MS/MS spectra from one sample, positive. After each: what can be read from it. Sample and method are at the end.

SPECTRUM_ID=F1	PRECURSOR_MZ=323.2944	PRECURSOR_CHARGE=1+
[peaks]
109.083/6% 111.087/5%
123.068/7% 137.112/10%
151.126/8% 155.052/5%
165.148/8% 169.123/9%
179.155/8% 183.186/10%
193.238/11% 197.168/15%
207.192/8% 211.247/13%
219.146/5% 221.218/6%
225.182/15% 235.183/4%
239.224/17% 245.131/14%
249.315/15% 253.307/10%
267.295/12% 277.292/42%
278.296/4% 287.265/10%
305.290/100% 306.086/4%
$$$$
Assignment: Best ion formula, uncertain: C21H39O2+. A better scan would help confirm this. Some main peaks are unassigned, so the spectrum may be mixed. Observed at 29.7 min.

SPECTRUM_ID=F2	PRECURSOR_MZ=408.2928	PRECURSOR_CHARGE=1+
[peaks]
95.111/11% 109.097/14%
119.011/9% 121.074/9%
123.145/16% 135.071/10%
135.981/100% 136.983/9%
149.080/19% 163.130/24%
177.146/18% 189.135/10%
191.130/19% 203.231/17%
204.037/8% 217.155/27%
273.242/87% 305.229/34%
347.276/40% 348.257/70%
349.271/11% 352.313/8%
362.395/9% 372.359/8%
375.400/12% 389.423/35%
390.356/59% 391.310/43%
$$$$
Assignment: Ion formula C24H42NO2S+; adduct and structure open. A better scan would help confirm this. Some main peaks are unassigned, so the spectrum may be mixed. Observed at 30.4 min.

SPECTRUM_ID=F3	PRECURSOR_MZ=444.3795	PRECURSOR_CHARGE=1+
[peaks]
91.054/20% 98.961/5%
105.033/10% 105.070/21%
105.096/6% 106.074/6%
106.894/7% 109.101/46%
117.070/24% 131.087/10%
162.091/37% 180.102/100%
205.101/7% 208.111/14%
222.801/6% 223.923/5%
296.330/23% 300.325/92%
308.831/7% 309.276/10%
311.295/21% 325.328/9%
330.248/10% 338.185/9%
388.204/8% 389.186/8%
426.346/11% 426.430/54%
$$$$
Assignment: Fragments with one fitting formula: 117.070 C9H9+, 109.101 C8H13+, 105.070 C8H9+, 91.054 C7H7+. Commonly read as 91.054 (benzyl or tropylium), though other structures fit. Formula: undetermined. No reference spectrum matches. Observed at 30.5 min.

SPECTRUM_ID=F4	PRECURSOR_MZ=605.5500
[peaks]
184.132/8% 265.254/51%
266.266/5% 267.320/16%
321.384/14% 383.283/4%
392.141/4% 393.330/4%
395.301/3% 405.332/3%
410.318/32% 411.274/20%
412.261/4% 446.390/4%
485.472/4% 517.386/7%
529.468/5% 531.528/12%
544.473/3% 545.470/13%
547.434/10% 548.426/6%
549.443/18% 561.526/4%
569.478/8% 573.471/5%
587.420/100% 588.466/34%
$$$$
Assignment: Ion formula C39H73O4+; adduct and structure open. A better scan would help confirm this. Observed at 30.0 min.

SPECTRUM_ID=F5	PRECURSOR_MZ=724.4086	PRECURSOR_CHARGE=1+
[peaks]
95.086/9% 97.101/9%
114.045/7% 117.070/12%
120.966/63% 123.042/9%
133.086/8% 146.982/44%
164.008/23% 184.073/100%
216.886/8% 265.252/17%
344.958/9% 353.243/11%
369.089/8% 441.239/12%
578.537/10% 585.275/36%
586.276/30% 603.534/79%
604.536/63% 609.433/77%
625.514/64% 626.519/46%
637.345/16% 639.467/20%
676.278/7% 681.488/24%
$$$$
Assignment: Fragments with one fitting formula: 133.086 C6H13O3+, 117.070 C9H9+, 97.101 C7H13+, 95.086 C7H11+. Formula: undetermined. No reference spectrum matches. Observed at 30.0 min.

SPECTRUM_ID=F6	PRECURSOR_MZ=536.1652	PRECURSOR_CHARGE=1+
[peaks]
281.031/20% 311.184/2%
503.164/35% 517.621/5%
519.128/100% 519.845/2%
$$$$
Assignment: Reads as siloxane background ion. A better scan would help confirm this. Observed at 30.4 min.

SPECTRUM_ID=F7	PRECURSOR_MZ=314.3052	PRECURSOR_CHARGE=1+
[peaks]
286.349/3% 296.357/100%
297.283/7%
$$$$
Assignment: Best ion formula, uncertain: C19H40NO2+. Some main peaks are unassigned, so the spectrum may be mixed. Observed at 29.3 min.

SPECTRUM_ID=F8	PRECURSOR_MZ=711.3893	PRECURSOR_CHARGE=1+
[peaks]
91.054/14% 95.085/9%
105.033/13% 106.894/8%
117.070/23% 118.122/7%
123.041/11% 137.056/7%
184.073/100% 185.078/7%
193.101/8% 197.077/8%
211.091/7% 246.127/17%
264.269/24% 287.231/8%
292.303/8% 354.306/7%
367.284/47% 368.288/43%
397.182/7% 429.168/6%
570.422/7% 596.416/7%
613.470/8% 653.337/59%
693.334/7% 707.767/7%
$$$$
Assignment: Fragments with one fitting formula: 118.122 C6H16NO+, 117.070 C9H9+, 95.085 C7H11+, 91.054 C7H7+. Formula: undetermined. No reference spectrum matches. Observed at 29.8 min.

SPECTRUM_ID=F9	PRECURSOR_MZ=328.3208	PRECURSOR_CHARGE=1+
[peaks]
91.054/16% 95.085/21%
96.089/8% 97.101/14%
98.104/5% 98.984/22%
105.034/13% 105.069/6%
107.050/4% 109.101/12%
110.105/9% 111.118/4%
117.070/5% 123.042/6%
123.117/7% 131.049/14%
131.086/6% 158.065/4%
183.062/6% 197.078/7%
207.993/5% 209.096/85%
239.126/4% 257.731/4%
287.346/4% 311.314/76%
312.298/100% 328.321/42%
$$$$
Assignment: Best ion formula, uncertain: C20H42NO2+. A better scan would help confirm this. Some main peaks are unassigned, so the spectrum may be mixed. Observed at 30.4 min.

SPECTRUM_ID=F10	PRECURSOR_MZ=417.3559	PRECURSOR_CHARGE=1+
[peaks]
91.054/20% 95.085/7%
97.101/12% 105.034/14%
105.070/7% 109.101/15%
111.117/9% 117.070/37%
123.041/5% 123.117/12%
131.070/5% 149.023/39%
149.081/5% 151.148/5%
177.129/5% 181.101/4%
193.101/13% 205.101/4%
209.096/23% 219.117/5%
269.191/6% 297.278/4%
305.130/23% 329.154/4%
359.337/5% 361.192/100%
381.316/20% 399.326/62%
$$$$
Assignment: Fragments with one fitting formula: 151.148 C11H19+, 123.117 C9H15+, 117.070 C9H9+, 111.117 C8H15+, 109.101 C8H13+, 105.070 C8H9+, 97.101 C7H13+, 95.085 C7H11+, 91.054 C7H7+. Commonly read as 91.054 (benzyl or tropylium), though other structures fit. Formula: undetermined. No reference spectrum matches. Observed at 29.7 min.

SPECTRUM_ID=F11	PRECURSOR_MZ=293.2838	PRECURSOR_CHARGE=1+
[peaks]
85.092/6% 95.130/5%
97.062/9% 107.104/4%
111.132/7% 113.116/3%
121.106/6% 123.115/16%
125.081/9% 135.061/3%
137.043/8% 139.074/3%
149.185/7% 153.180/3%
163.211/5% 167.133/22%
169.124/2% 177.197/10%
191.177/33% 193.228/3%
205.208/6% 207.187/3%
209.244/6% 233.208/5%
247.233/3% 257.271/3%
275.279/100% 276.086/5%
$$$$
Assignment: Best ion formula, uncertain: C20H37O+. Some main peaks are unassigned, so the spectrum may be mixed. Observed at 29.6 min.

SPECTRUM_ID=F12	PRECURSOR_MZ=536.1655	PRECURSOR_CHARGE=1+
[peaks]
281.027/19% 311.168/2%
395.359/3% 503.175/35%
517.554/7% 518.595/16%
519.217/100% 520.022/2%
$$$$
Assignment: Reads as siloxane background ion. A better scan would help confirm this. Observed at 29.3 min.

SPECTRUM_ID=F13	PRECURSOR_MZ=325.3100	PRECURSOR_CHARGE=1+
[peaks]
91.054/37% [C7H7+] 95.086/54% [C7H11+]
97.101/36% [C7H13+] 99.080/12% [C6H11O+]
105.034/100% 105.070/73% [C8H9+]
107.086/22% [C8H11+] 109.101/87% [C8H13+]
111.117/26% [C8H15+] 117.070/11%
121.101/27% [C9H13+] 123.117/44% [C9H15+]
125.096/17% [C8H13O+] 135.117/20% [C10H15+ (loss of C11H26O2)]
137.132/17% [C10H17+ (loss of C11H24O2)] 149.132/27% [C11H17+ (loss of C10H24O2)]
151.148/16% [C11H19+ (loss of C10H22O2)] 163.148/10% [C12H19+ (loss of C9H22O2)]
193.102/16% 205.101/44%
219.117/11% 221.096/16%
229.101/11% 232.111/10%
233.115/14% 247.075/11%
269.117/13% 307.150/12%
$$$$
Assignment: Ion formula C21H41O2+; adduct and structure open. Observed at 29.5 min.

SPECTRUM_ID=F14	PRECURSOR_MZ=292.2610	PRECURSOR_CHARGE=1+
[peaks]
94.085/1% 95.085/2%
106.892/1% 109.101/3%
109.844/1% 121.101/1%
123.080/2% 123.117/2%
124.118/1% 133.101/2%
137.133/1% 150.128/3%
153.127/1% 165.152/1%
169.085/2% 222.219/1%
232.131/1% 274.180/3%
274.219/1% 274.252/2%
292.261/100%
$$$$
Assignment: Formula: undetermined. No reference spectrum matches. Observed at 30.3 min.

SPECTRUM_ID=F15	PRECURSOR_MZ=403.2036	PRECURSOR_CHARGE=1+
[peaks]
91.054/3% 117.070/2%
146.117/3% 283.263/6%
291.078/23% [C15H16O4P+ (loss of C8H16)] 300.325/2%
347.141/77% [C19H24O4P+ (loss of C4H8)] 384.332/3%
403.203/100% [C23H32O4P+ (precursor)]
$$$$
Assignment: Best ion formula, uncertain: C23H32O4P+. Observed at 29.4 min.
Candidates for C23H31O4P [M+H]+, with the chance of each: 0.46 Cc1cc2c(c(C(C)(C)C)c1)OP(=O)(O)Oc1c(cc(C)cc1C(C)(C)C)C2; 0.54 something else

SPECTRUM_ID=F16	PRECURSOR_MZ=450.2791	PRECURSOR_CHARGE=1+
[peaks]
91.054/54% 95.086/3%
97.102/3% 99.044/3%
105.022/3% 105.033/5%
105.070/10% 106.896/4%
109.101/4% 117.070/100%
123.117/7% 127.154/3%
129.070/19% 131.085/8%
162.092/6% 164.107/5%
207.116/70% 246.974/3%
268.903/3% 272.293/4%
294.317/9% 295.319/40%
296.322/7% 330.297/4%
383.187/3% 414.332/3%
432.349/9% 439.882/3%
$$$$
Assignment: Fragments with one fitting formula: 131.085 C10H11+, 129.070 C10H9+, 123.117 C9H15+, 117.070 C9H9+, 105.070 C8H9+, 91.054 C7H7+. Commonly read as 91.054 (benzyl or tropylium), though other structures fit. Tentative formulas, best first: C32H36NO+ (score 0.16, explains 66%). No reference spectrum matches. Observed at 29.7 min.

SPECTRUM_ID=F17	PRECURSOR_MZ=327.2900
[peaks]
91.054/6% [C7H7+] 95.086/16% [C7H11+]
97.101/7% [C7H13+] 98.984/2%
103.076/2% [C5H11O2+] 105.034/10%
105.070/5% [C8H9+] 107.049/1% [C7H7O+]
109.101/10% [C8H13+] 111.117/2% [C8H15+]
117.070/2% [C9H9+] 117.091/1% [C6H13O2+]
123.117/7% [C9H15+] 129.070/2%
137.132/3% [C10H17+ (loss of C10H22O3)] 205.101/2%
207.116/2% 215.070/1%
221.096/1% 223.112/1%
231.117/1% 243.174/1%
249.128/1% 253.253/4% [C17H33O+ (loss of C3H6O2)]
271.263/13% [C17H35O2+ (loss of C3H4O)] 298.311/1%
299.314/14% 327.289/100% [C20H39O3+ (precursor)]
$$$$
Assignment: A weak lead: MG 17:0, C20H40O4, [M+H-H2O]+. Observed at 29.8 min.

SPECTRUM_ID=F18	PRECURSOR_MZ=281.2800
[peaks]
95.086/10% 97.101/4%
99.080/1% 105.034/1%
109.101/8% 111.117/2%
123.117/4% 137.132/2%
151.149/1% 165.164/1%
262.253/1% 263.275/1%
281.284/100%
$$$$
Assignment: Formula: undetermined. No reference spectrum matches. Observed at 30.1 min.

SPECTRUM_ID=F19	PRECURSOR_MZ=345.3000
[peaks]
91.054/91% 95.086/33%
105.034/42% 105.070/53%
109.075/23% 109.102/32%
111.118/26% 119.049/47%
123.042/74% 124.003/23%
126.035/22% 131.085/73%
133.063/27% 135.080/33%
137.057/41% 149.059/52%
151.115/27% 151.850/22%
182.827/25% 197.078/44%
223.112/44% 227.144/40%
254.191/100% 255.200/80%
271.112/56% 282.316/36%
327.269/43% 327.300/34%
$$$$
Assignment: Fragments with one fitting formula: 131.085 C10H11+, 109.102 C8H13+, 109.075 C6H9N2+, 105.070 C8H9+, 95.086 C7H11+, 91.054 C7H7+. Commonly read as 91.054 (benzyl or tropylium), though other structures fit. Formula: undetermined. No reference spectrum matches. Observed at 29.9 min.

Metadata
Species: Homo sapiens
Mass spectrometer: LTQ Orbitrap Velos
Study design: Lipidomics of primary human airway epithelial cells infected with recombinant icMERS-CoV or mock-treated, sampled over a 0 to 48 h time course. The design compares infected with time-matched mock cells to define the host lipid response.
Method: lipidomics, positive mode, LC-MS/MS, LTQ Orbitrap Velos
Time: 12 h
Material: primary human airway epithelial cells
Extract: MPLEx chloroform/methanol, lipid phase
Treatment: icMERS-CoV infection
Project: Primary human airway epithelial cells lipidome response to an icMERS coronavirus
